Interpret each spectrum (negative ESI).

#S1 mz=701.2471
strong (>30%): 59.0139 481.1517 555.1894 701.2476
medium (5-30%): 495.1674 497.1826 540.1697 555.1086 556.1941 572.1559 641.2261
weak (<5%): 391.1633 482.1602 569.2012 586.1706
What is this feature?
Mass differences fit C2H4O2 to 641.2261, C6H10O4 to 555.1894. Fragments with one fitting formula: 59.0139 C2H3O2-. CE 27.5.

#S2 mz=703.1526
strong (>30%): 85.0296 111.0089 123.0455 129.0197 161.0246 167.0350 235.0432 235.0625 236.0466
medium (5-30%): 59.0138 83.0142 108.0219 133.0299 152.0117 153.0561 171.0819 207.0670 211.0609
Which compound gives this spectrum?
Best ion formula, uncertain: C32H31O18-. Confidence 0.79. CE 27.5.
Fragment ions: 59.0138 C2H3O2- | 83.0142 C4H3O2- | 85.0296 C4H5O2- | 108.0219 C6H4O2-• | 111.0089 C5H3O3- | 123.0455 C7H7O2- | 129.0197 C5H5O4- | 133.0299 C8H5O2- | 152.0117 C7H4O4-• | 153.0561 C8H9O3- | 161.0246 C9H5O3- | 167.0350 C8H7O4- | 171.0819 C12H11O- | 207.0670 C11H11O4- | 211.0609 C10H11O5- | 235.0625 C12H11O5-

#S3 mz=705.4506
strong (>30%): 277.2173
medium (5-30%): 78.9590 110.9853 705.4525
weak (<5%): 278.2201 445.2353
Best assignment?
[M-H]- of C40H67O8P; probably CCC=CCC=CCC=CCCCCCCCC(=O)OCC(COP(=O)(O)OC)OC(=O)CCCCCCCC=CCC=CCC=CCC or a near isomer. Likely class: Glycerophospholipids. Confidence 0.72. CE 27.5.
Fragment ions: 78.9590 O3P- | 110.9853 CH4O4P- | 277.2173 C18H29O2- | 445.2353 C22H38O7P- | 705.4525 C40H66O8P- (precursor)
Candidates for C40H67O8P [M-H]-, with the chance of each: CCC=CCC=CCC=CCCCCCCCC(=O)OCC(COP(=O)(O)OC)OC(=O)CCCCCCCC=CCC=CCC=CCC, p=0.72 | CCC=CCC=CCC=CCC=CCCCCCCC(=O)OC(COC(=O)CCCCCCCC=CCC=CCCC)COP(=O)(O)OC, p=0.04 | not listed, p=0.24

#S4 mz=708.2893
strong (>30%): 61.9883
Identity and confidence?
Not annotated. CE 27.5.

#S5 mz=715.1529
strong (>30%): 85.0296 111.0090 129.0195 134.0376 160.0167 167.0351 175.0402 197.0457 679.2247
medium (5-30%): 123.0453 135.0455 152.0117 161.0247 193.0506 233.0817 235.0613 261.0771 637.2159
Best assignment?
C33H31O18-; most likely C33H32O18 as [M-H]-. No structure assigned. Confidence 0.88. CE 27.5.
Fragment ions: 85.0296 C4H5O2- | 111.0090 C5H3O3- | 123.0453 C7H7O2- | 129.0195 C5H5O4- | 134.0376 C8H6O2-• | 135.0455 C8H7O2- | 152.0117 C7H4O4-• | 161.0247 C9H5O3- | 167.0351 C8H7O4- | 175.0402 C10H7O3- | 193.0506 C10H9O4- | 197.0457 C9H9O5- | 233.0817 C13H13O4- | 235.0613 C12H11O5- | 261.0771 C14H13O5-

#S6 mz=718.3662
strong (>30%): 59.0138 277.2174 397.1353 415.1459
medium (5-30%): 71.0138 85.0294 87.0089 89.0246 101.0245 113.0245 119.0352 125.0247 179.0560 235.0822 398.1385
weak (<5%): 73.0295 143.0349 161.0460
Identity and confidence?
Candidate ion formulas, none certain: C34H56NO15- 0.87. If C34H56NO15-: main product ions: 415.1459 C15H27O13-, 397.1353 C15H25O12-, 277.2174 C18H29O2-, 235.0822 C9H15O7-, 179.0560 C6H11O6-, 161.0460 C6H9O5-, 143.0349 C6H7O4-, 125.0247 C6H5O3-, 119.0352 C4H7O4-, 113.0245 C5H5O3-, 101.0245 C4H5O3-, 89.0246 C3H5O3-, 87.0089 C3H3O3-, 85.0294 C4H5O2-, 73.0295 C3H5O2-, 71.0138 C3H3O2-, 59.0138 C2H3O2-. CE 27.5.

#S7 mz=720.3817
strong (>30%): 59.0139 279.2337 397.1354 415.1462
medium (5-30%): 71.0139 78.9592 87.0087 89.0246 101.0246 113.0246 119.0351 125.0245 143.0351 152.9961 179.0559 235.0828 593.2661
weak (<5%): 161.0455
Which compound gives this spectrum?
Fragments with one fitting formula: 143.0351 C6H7O4-, 125.0245 C6H5O3-, 119.0351 C4H7O4-, 113.0246 C5H5O3-, 101.0246 C4H5O3-, 89.0246 C3H5O3-, 87.0087 C3H3O3-, 71.0139 C3H3O2-, 59.0139 C2H3O2-. CE 27.5.

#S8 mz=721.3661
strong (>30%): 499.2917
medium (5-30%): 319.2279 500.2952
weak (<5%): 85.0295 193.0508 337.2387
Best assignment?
C34H57O16-; most likely C32H54O14 as [M+CH3COO]-. No structure assigned. Likely class: Prenol lipids. Confidence 0.87. CE 27.5.
Fragment ions: 85.0295 C4H5O2- | 193.0508 C10H9O4- | 319.2279 C20H31O3- | 337.2387 C20H33O4- | 499.2917 C26H43O9-

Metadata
Study organism: Leonurus japonicus
Acquired on: Q Exactive
Project: Reference metabolome of Leonurus japonicus, several tissues, redundant spectra removed
